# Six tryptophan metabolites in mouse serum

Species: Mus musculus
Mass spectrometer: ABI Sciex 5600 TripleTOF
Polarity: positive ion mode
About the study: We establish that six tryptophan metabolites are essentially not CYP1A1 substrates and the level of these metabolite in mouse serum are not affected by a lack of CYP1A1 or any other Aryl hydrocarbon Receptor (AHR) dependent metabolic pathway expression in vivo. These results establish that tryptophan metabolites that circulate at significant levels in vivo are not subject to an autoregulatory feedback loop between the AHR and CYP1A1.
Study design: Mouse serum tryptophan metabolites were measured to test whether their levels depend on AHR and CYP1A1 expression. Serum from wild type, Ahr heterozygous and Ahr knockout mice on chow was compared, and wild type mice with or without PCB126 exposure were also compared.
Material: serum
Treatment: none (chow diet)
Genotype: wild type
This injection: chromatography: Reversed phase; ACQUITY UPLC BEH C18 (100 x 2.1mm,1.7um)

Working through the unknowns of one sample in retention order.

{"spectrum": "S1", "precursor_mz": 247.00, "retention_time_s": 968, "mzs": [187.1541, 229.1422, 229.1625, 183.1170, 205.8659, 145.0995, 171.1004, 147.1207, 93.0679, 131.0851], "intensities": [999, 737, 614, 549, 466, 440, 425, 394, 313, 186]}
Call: Likely inorganic or metal-containing ion. A better scan would help confirm this.

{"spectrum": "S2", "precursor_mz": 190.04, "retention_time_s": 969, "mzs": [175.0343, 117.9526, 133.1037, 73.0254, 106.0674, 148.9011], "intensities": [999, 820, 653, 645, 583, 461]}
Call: Likely inorganic or metal-containing ion. A better scan would help confirm this.

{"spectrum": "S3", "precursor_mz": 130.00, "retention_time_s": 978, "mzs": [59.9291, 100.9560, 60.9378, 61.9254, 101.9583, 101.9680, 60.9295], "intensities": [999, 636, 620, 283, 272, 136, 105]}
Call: Likely inorganic or metal-containing ion.

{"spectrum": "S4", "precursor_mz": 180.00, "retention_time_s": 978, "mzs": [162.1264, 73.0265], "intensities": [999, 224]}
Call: Likely inorganic or metal-containing ion. A better scan would help confirm this.

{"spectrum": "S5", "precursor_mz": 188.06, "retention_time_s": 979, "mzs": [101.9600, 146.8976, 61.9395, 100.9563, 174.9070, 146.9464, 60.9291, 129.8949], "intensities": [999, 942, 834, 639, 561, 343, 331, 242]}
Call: Likely inorganic or metal-containing ion.

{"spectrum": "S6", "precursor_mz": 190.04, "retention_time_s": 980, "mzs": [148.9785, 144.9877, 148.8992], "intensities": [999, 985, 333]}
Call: Likely inorganic or metal-containing ion. A better scan would help confirm this.

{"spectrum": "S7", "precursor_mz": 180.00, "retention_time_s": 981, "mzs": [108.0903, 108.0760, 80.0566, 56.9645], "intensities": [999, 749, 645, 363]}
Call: Likely inorganic or metal-containing ion. A better scan would help confirm this.

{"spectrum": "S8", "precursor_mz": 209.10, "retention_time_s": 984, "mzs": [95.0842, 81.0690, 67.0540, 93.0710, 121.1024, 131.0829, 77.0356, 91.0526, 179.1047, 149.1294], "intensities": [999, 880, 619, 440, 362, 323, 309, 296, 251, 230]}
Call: Likely inorganic or metal-containing ion. A better scan would help confirm this.
